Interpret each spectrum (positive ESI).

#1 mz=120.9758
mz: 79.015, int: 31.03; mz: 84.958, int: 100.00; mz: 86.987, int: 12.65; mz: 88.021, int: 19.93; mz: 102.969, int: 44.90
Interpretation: Likely inorganic or metal-containing ion. A better scan would help confirm this. RT 2.3 min.

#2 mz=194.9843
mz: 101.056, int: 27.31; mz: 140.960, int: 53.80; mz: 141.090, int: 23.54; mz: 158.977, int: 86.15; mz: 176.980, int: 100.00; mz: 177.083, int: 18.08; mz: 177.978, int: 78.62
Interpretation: Likely inorganic or metal-containing ion. A better scan would help confirm this. RT 3.6 min.

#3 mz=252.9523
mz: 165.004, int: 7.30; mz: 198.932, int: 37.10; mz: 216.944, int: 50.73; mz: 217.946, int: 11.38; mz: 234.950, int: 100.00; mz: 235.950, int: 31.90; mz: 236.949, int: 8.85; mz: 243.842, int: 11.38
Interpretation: Likely inorganic or metal-containing ion. RT 2.7 min.

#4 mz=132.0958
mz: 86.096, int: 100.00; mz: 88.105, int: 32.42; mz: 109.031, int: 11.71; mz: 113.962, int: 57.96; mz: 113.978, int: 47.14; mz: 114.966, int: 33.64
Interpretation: Neutral losses: CO2 to 88.105. RT 2.7 min.

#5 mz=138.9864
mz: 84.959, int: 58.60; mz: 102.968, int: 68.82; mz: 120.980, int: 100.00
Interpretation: Likely inorganic or metal-containing ion. A better scan would help confirm this. RT 2.6 min.

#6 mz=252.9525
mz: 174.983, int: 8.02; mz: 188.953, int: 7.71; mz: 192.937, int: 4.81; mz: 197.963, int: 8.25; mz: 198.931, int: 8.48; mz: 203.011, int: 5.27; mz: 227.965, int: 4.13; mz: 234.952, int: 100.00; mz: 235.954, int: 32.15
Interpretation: Likely inorganic or metal-containing ion. RT 2.6 min.

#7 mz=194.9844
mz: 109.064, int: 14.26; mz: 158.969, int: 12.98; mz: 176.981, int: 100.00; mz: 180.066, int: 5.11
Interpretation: Likely inorganic or metal-containing ion. A better scan would help confirm this. RT 2.8 min.

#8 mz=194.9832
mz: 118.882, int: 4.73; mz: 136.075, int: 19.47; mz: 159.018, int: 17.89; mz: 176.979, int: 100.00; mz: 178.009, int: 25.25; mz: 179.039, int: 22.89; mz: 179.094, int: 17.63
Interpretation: Likely inorganic or metal-containing ion. A better scan would help confirm this. RT 3.4 min.

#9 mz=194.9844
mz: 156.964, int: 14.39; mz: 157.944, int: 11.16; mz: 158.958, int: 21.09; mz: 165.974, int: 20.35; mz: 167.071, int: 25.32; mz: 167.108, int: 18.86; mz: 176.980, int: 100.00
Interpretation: Likely inorganic or metal-containing ion. A better scan would help confirm this. RT 2.7 min.

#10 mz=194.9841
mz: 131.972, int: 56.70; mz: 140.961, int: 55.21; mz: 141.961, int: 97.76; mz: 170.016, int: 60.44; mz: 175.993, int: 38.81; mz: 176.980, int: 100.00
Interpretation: Likely inorganic or metal-containing ion. A better scan would help confirm this. RT 3.4 min.

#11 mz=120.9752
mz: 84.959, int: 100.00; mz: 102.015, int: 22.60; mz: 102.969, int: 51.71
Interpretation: Likely inorganic or metal-containing ion. A better scan would help confirm this. RT 2.1 min.

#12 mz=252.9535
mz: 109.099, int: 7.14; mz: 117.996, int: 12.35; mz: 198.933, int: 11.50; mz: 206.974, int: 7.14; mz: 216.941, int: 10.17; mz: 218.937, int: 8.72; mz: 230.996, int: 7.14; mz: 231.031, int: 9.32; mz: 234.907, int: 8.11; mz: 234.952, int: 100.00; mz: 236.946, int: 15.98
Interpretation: Likely inorganic or metal-containing ion. RT 3.9 min.

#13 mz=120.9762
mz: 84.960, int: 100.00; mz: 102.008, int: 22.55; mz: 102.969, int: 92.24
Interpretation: Likely inorganic or metal-containing ion. A better scan would help confirm this. RT 3.8 min.

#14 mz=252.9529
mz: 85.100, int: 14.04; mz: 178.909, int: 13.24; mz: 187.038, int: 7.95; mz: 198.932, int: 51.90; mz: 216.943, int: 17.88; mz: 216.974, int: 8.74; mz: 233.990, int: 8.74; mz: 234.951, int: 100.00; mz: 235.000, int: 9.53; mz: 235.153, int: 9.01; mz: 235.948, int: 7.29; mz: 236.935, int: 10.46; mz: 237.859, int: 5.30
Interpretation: Likely inorganic or metal-containing ion. RT 2.1 min.

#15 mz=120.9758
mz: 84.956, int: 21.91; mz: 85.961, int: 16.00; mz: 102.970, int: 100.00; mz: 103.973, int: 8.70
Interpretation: Likely inorganic or metal-containing ion. RT 2.0 min.

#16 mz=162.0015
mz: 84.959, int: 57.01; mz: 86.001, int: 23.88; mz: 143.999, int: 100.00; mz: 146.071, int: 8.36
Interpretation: Likely inorganic or metal-containing ion. A better scan would help confirm this. RT 3.5 min.

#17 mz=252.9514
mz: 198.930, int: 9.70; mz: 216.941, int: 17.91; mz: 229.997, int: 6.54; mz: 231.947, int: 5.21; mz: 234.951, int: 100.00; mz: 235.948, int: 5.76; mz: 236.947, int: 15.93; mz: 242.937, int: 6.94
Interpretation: Likely inorganic or metal-containing ion. RT 2.1 min.

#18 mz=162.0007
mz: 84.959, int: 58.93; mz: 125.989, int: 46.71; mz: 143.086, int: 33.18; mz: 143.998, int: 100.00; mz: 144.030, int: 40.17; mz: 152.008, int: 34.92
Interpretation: Likely inorganic or metal-containing ion. A better scan would help confirm this. RT 2.2 min.

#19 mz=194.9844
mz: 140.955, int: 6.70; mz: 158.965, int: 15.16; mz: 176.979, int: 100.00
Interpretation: Likely inorganic or metal-containing ion. RT 2.5 min.

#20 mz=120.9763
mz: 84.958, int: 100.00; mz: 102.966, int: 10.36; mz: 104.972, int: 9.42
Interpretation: Likely inorganic or metal-containing ion. A better scan would help confirm this. RT 2.7 min.

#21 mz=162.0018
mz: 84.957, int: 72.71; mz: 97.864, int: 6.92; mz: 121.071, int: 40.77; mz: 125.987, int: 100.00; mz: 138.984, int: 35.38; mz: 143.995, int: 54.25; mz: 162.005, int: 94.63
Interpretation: Likely inorganic or metal-containing ion. A better scan would help confirm this. RT 2.7 min.

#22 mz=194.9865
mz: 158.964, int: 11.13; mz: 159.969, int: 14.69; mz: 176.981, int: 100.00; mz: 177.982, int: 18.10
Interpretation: Likely inorganic or metal-containing ion. A better scan would help confirm this. RT 2.2 min.

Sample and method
Acquired on: maXis
Method: C18 reverse phase, ESI positive, maXis
Run type: blank
Study: Shiseido skin samples
